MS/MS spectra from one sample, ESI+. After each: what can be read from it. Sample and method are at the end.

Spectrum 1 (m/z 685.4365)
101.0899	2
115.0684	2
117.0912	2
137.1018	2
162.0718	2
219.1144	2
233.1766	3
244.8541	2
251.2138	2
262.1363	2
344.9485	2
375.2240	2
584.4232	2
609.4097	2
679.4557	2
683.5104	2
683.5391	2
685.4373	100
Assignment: The ion is C42H63NaO4P+. This ion alone may not settle the call. Observed at 6.3 min.

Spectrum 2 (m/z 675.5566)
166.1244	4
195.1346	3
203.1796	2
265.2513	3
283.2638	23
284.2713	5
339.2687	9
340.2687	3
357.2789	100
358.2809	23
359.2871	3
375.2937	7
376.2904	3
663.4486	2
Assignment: Likely formula C42H74O6 ([M+H]+, ion C42H75O6+). Likely class: Steroids and steroid derivatives. (p = 0.86). Observed at 6.3 min.
Chance of each structure for C42H74O6 [M+H]+: CCCCCCC(O)CCCCCCCCCCC(=O)OC1CCC2(C)C(CCC3C2CC(O)C2(C)C(C(C)CCC(=O)O)CCC32)C1 (in silico) 8% | CCCCCCC(O)CCCCCCCCCCC(=O)OC1CCC2(C)C(C1)CC(O)C1C2CCC2(C)C(C(C)CCC(=O)O)CCC12 (in silico) 6% | not listed 86%
Assigned peaks: m/z 357.2789 C24H37O2+ | m/z 339.2687 C24H35O+ | m/z 283.2638 C18H35O2+

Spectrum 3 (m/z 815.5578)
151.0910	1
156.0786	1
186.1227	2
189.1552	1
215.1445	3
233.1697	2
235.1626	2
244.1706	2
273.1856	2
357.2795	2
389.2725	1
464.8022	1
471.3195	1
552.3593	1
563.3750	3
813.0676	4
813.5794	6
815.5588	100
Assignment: Tentative composition C46H81NaO8P+. This ion alone may not settle the call. Observed at 6.4 min.

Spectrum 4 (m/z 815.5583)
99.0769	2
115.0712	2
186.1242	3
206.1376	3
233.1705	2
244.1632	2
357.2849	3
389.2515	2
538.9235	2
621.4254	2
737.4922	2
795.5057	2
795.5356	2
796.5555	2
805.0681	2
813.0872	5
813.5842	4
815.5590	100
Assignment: Tentative composition C46H81NaO8P+. This ion alone may not settle the call. Observed at 6.4 min.

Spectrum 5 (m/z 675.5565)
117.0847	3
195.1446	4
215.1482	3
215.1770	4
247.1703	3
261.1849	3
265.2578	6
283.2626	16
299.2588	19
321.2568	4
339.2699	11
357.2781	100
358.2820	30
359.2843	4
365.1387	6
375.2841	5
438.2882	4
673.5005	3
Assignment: Tentative composition C42H75O6+. (p = 0.68). Observed at 6.4 min.
Chance of each structure for C42H74O6 [M+H]+: CCCCCCC(O)CCCCCCCCCCC(=O)OC1CCC2(C)C(CCC3C2CC(O)C2(C)C(C(C)CCC(=O)O)CCC32)C1 (in silico) 7% | CCCCCCC(O)CCCCCCCCCCC(=O)OC1CCC2(C)C(C1)CC(O)C1C2CCC2(C)C(C(C)CCC(=O)O)CCC12 (in silico) 4% | not listed 89%
Assigned peaks: m/z 375.2841 C24H39O3+ | m/z 357.2781 C24H37O2+ | m/z 339.2699 C24H35O+ | m/z 321.2568 C24H33+ | m/z 299.2588 C18H35O3+ | m/z 283.2626 C18H35O2+ | m/z 215.1770 C16H23+

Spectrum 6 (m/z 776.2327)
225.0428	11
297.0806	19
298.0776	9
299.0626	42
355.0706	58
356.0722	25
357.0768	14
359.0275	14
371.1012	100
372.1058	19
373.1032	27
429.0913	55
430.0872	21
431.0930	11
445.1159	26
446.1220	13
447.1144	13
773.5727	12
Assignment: Likely siloxane background ion. This scan alone may not settle the call. (p = 0.93). Observed at 6.4 min.

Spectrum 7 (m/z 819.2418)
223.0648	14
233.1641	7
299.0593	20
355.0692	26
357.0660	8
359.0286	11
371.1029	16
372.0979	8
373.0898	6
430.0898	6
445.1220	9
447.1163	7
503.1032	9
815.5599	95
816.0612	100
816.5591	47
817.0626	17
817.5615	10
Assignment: Likely siloxane background ion. This scan alone may not settle the call. (p = 0.89). Observed at 6.4 min.

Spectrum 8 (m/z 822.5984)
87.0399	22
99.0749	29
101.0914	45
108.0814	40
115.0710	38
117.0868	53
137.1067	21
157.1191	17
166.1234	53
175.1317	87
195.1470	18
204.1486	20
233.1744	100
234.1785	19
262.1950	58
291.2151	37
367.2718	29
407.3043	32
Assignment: Low-mass fragments fit 166.1234 C10H16NO+, 108.0814 C7H10N+. Formula: undetermined. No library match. Observed at 6.5 min.

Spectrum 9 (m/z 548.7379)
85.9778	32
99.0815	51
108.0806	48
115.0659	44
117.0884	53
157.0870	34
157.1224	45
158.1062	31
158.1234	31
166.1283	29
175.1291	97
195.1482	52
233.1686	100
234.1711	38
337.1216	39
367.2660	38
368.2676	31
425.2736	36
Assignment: Low-mass fragments fit 108.0806 C7H10N+, 99.0815 C6H11O+. Formula: undetermined. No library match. Observed at 6.5 min.

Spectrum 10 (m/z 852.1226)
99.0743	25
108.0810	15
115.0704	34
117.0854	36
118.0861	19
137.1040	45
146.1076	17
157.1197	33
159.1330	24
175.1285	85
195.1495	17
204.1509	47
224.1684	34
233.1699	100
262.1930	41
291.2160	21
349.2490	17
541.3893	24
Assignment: Low-mass fragments fit 118.0861 C5H12NO2+, 108.0810 C7H10N+. Formula: undetermined. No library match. Observed at 6.7 min.

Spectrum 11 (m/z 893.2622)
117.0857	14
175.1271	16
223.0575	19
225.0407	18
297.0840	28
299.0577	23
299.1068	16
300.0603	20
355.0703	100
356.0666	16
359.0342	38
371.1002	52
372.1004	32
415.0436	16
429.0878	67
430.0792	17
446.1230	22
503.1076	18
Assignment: Likely siloxane background ion. This scan alone may not settle the call. (p = 0.93). Observed at 6.8 min.

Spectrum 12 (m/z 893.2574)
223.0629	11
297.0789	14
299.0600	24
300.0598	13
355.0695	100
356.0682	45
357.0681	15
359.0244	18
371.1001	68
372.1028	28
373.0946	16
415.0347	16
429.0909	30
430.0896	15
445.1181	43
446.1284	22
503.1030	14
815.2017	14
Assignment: Likely siloxane background ion. This scan alone may not settle the call. (p = 0.93). Observed at 6.8 min.

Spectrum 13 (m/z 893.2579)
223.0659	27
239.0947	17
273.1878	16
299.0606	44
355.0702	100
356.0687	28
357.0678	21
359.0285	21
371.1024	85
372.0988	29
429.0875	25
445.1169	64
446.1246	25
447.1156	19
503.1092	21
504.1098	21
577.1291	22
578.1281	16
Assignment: Likely siloxane background ion. This scan alone may not settle the call. (p = 0.93). Observed at 6.8 min.

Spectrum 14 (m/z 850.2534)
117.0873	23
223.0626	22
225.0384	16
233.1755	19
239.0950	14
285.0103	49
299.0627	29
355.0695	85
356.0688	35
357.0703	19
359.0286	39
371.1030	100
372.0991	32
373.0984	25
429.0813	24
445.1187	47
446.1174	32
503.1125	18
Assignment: Likely siloxane background ion. This scan alone may not settle the call. (p = 0.93). Observed at 6.8 min.

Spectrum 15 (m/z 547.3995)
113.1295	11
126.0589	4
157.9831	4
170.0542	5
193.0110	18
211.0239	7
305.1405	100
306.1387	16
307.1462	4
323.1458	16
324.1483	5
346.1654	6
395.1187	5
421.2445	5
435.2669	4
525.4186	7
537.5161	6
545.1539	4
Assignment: The ion is C33H55O6+. This scan alone may not settle the call. Observed at 7.2 min.

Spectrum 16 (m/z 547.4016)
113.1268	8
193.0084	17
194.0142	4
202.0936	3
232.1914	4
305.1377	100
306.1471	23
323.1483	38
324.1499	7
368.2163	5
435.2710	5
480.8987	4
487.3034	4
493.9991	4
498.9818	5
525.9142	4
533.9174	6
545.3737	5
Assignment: [M+H]+ of C33H54O6; a weak lead is Tris(2-ethylhexyl)trimellitate, CCCCC(CC)COC(=O)c1ccc(C(=O)OCC(CC)CCCC)c(C(=O)OCC(CC)CCCC)c1 or something close to it. This scan alone may not settle the call. (p = 0.54). Observed at 7.2 min.
Chance of each structure for C33H54O6 [M+H]+: Tris(2-ethylhexyl)trimellitate, CCCCC(CC)COC(=O)c1ccc(C(=O)OCC(CC)CCCC)c(C(=O)OCC(CC)CCCC)c1 35% | trioctyl benzene-1,2,4-tricarboxylate, CCCCCCCCOC(=O)c1ccc(C(=O)OCCCCCCCC)c(C(=O)OCCCCCCCC)c1 16% | tris(2-methylheptyl) benzene-1,2,4-tricarboxylate, CCCCCC(C)COC(=O)c1ccc(C(=O)OCC(C)CCCCC)c(C(=O)OCC(C)CCCCC)c1 9% | CCCCCC(C)COC(=O)c1ccc(C(=O)OCCC(C)CCCC)c(C(=O)OCCCCC(C)CC)c1 3% | not listed 37%
Assigned peaks: m/z 435.2710 C25H39O6+ | m/z 323.1483 C17H23O6+ | m/z 305.1377 C17H21O5+

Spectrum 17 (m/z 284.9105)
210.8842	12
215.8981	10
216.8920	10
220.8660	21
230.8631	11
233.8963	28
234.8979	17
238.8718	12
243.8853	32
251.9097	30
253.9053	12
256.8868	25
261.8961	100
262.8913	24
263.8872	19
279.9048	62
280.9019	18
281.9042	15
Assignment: Likely inorganic or metal-containing ion. This scan alone may not settle the call. (p = 0.77). Observed at 7.2 min.

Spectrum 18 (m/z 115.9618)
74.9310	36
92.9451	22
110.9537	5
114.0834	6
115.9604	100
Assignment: Likely inorganic or metal-containing ion. (p = 0.80). Observed at 7.2 min.

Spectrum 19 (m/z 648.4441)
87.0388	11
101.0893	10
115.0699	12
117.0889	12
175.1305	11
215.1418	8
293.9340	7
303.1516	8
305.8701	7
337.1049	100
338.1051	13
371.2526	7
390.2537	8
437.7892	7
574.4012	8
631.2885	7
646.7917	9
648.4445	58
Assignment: Formula: undetermined. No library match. Observed at 7.3 min.

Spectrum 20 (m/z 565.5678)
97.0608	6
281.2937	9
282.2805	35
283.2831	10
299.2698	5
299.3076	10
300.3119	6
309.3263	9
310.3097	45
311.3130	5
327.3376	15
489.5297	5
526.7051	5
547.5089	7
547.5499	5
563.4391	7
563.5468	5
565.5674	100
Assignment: Tentative composition C36H73N2O2+. (p = 0.56). Observed at 7.3 min.
Chance of each structure for C36H72N2O2 [M+H]+: N-[2-(hexadecanoylamino)ethyl]octadecanamide, CCCCCCCCCCCCCCCCCC(=O)NCCNC(=O)CCCCCCCCCCCCCCC 32% | N-[4-(hexadecanoylamino)butyl]hexadecanamide, CCCCCCCCCCCCCCCC(=O)NCCCCNC(=O)CCCCCCCCCCCCCCC 8% | not listed 60%
Assigned peaks: m/z 565.5674 precursor | m/z 547.5499 C36H71N2O+ (loss of H2O) | m/z 327.3376 C20H43N2O+ | m/z 310.3097 C20H40NO+ | m/z 309.3263 C20H41N2+ | m/z 282.2805 C18H36NO+ | m/z 281.2937 C18H37N2+

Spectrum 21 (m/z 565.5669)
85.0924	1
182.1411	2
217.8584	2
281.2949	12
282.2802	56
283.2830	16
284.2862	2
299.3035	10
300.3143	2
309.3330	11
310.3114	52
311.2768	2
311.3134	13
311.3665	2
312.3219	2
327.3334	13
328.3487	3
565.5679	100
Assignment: Likely N-[2-(hexadecanoylamino)ethyl]octadecanamide, CCCCCCCCCCCCCCCCCC(=O)NCCNC(=O)CCCCCCCCCCCCCCC or a close isomer (C36H72N2O2, [M+H]+). (p = 0.71). Observed at 7.3 min.
Chance of each structure for C36H72N2O2 [M+H]+: N-[2-(hexadecanoylamino)ethyl]octadecanamide, CCCCCCCCCCCCCCCCCC(=O)NCCNC(=O)CCCCCCCCCCCCCCC 71% | not listed 29%
Assigned peaks: m/z 565.5679 precursor | m/z 327.3334 C20H43N2O+ | m/z 310.3114 C20H40NO+ | m/z 299.3035 C18H39N2O+ | m/z 282.2802 C18H36NO+ | m/z 281.2949 C18H37N2+

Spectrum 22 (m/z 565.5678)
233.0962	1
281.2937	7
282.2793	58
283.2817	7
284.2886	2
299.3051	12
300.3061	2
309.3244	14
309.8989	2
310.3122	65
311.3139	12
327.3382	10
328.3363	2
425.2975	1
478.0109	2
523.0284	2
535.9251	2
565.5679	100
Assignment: Likely N-[2-(hexadecanoylamino)ethyl]octadecanamide, CCCCCCCCCCCCCCCCCC(=O)NCCNC(=O)CCCCCCCCCCCCCCC or a close isomer (C36H72N2O2, [M+H]+). (p = 0.72). Observed at 7.4 min.
Chance of each structure for C36H72N2O2 [M+H]+: N-[2-(hexadecanoylamino)ethyl]octadecanamide, CCCCCCCCCCCCCCCCCC(=O)NCCNC(=O)CCCCCCCCCCCCCCC 72% | not listed 28%
Assigned peaks: m/z 565.5679 precursor | m/z 327.3382 C20H43N2O+ | m/z 310.3122 C20H40NO+ | m/z 309.3244 C20H41N2+ | m/z 299.3051 C18H39N2O+ | m/z 282.2793 C18H36NO+ | m/z 281.2937 C18H37N2+

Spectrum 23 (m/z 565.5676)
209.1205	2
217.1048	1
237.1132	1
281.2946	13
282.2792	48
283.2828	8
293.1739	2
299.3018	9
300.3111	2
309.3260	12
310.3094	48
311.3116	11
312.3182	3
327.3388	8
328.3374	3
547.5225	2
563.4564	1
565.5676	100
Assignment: Likely N-[2-(hexadecanoylamino)ethyl]octadecanamide, CCCCCCCCCCCCCCCCCC(=O)NCCNC(=O)CCCCCCCCCCCCCCC or a close isomer (C36H72N2O2, [M+H]+). (p = 0.72). Observed at 7.4 min.
Chance of each structure for C36H72N2O2 [M+H]+: N-[2-(hexadecanoylamino)ethyl]octadecanamide, CCCCCCCCCCCCCCCCCC(=O)NCCNC(=O)CCCCCCCCCCCCCCC 72% | not listed 28%
Assigned peaks: m/z 565.5676 precursor | m/z 327.3388 C20H43N2O+ | m/z 310.3094 C20H40NO+ | m/z 309.3260 C20H41N2+ | m/z 299.3018 C18H39N2O+ | m/z 282.2792 C18H36NO+ | m/z 281.2946 C18H37N2+

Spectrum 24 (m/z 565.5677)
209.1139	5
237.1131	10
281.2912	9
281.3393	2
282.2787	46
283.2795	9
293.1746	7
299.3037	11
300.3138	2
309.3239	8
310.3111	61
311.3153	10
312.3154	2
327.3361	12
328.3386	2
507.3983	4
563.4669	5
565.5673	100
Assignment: Likely N-[2-(hexadecanoylamino)ethyl]octadecanamide, CCCCCCCCCCCCCCCCCC(=O)NCCNC(=O)CCCCCCCCCCCCCCC or a close isomer (C36H72N2O2, [M+H]+). (p = 0.71). Observed at 7.4 min.
Chance of each structure for C36H72N2O2 [M+H]+: N-[2-(hexadecanoylamino)ethyl]octadecanamide, CCCCCCCCCCCCCCCCCC(=O)NCCNC(=O)CCCCCCCCCCCCCCC 71% | not listed 29%
Assigned peaks: m/z 565.5673 precursor | m/z 327.3361 C20H43N2O+ | m/z 310.3111 C20H40NO+ | m/z 309.3239 C20H41N2+ | m/z 299.3037 C18H39N2O+ | m/z 282.2787 C18H36NO+ | m/z 281.2912 C18H37N2+

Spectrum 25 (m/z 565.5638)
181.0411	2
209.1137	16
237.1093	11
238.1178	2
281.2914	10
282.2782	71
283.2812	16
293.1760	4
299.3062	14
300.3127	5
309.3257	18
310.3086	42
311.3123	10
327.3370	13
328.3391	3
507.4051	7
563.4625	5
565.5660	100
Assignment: Likely N-[2-(hexadecanoylamino)ethyl]octadecanamide, CCCCCCCCCCCCCCCCCC(=O)NCCNC(=O)CCCCCCCCCCCCCCC or a close isomer (C36H72N2O2, [M+H]+). (p = 0.71). Observed at 7.4 min.
Chance of each structure for C36H72N2O2 [M+H]+: N-[2-(hexadecanoylamino)ethyl]octadecanamide, CCCCCCCCCCCCCCCCCC(=O)NCCNC(=O)CCCCCCCCCCCCCCC 71% | not listed 29%
Assigned peaks: m/z 565.5660 precursor | m/z 327.3370 C20H43N2O+ | m/z 310.3086 C20H40NO+ | m/z 309.3257 C20H41N2+ | m/z 299.3062 C18H39N2O+ | m/z 282.2782 C18H36NO+ | m/z 281.2914 C18H37N2+

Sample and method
Sample origin: Homo sapiens
Instrument: maXis
Data set: DrugMetabolism
